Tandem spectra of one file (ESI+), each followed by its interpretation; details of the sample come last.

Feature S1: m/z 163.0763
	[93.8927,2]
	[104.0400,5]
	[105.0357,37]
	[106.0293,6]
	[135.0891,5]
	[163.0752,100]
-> Ion formula probably C10H11O2+. This scan alone may not settle the call. Elutes at 6.9 min.

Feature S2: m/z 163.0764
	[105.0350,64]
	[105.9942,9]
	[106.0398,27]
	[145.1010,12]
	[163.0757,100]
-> Ion formula probably C10H11O2+. (p = 0.63). Elutes at 6.9 min.
Candidates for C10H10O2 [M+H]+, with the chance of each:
  Benzoylacetone, CC(=O)CC(=O)c1ccccc1, p=38%
  other, p=62%
Peak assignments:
  m/z 163.0757 C10H11O2+ (precursor)
  m/z 105.0350 C7H5O+ (C3H6O lost)

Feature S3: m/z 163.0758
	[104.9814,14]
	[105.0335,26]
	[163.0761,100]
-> C10H11O2+; most likely C10H10O2 as [M+H]+. No structure assigned. (p = 0.75). Elutes at 6.9 min.
Candidates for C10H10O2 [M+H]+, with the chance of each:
  Benzoylacetone, CC(=O)CC(=O)c1ccccc1, p=7%
  Allyl benzoate, C=CCOC(=O)c1ccccc1, p=7%
  1-(7-methoxycyclohepta-1,3,4,6-tetraen-1-yl)ethanone, COC1=CC=C=CC=C1C(C)=O, p=5%
  [6-(2-methoxyethenyl)cyclohexa-2,4-dien-1-ylidene]methanone, COC=CC1C=CC=CC1=C=O, p=4%
  other, p=77%
Peak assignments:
  m/z 163.0761 C10H11O2+ (precursor)
  m/z 105.0335 C7H5O+ (C3H6O lost)

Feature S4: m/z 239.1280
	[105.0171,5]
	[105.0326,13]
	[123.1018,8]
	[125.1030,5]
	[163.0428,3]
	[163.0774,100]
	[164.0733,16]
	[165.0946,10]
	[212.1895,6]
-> Ion formula C13H19O4+; adduct and structure open. This scan alone may not settle the call. Much of the strong signal is not assigned to this ion. Elutes at 6.9 min.

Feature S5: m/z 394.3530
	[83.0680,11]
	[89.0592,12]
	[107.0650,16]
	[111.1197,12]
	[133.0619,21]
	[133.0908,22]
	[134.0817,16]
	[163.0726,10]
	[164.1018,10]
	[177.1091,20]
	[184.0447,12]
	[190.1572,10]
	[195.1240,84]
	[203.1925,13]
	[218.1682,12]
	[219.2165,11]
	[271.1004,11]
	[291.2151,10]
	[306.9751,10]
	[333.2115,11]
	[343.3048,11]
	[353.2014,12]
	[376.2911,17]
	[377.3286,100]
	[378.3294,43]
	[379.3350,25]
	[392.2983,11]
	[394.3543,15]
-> Ion formula C21H48NO5+; adduct and structure open. This scan alone may not settle the call. Elutes at 6.9 min.

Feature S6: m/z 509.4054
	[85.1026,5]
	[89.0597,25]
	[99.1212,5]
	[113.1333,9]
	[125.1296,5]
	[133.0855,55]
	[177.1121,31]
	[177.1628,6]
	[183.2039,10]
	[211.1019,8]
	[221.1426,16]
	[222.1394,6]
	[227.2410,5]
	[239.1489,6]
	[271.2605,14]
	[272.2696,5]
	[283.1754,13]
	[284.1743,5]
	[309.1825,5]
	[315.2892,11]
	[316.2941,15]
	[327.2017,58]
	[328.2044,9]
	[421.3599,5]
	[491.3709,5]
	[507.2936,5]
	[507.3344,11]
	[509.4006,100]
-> C27H57O8+; most likely C27H56O8 as [M+H]+. No structure assigned. (p = 0.83). Elutes at 6.8 min.
Candidates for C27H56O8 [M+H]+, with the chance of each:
  CCCCCCCCCCCCCOCCOCCOCCOCCOCCOCCOCCO, p=26%
  CC(C)CCCCCCCCCCOCCOCCOCCOCCOCCOCCOCCO, p=11%
  other, p=63%
Peak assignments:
  m/z 509.4006 C27H57O8+ (precursor)
  m/z 327.2017 C14H31O8+
  m/z 315.2892 C19H39O3+
  m/z 283.1754 C12H27O7+
  m/z 271.2605 C17H35O2+
  m/z 239.1489 C10H23O6+
  m/z 177.1628 C13H21+
  m/z 113.1333 C8H17+
  m/z 85.1026 C6H13+

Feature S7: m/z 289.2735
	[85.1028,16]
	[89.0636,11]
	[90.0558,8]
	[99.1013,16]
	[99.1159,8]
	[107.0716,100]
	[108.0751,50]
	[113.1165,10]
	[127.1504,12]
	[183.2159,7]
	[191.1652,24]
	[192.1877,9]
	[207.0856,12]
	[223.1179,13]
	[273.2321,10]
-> C17H37O3+; most likely C17H36O3 as [M+H]+. No structure assigned. This scan alone may not settle the call. (p = 0.89). Elutes at 6.9 min.
Candidates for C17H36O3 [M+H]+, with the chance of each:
  2-(2-tridecoxyethoxy)ethanol, CCCCCCCCCCCCCOCCOCCO, p=10%
  other, p=90%
Peak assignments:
  m/z 191.1652 C10H23O3+ (C7H14 lost)
  m/z 107.0716 C4H11O3+
  m/z 99.1159 C7H15+
  m/z 85.1028 C6H13+

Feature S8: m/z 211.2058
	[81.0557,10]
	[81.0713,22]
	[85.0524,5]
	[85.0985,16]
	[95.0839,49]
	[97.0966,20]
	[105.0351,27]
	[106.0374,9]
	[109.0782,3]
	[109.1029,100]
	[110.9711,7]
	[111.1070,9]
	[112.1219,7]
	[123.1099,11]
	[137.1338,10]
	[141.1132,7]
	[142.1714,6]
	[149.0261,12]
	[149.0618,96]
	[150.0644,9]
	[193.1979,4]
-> Ion formula C14H27O+; adduct and structure open. This scan alone may not settle the call. Elutes at 7.0 min.

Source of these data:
Source: Homo sapiens
Mass spectrometer: maXis
Extract: 80% methanol
Clinical group: deceased
Material: skin swab
Treatment: decomposition of donor body outdoors
Method: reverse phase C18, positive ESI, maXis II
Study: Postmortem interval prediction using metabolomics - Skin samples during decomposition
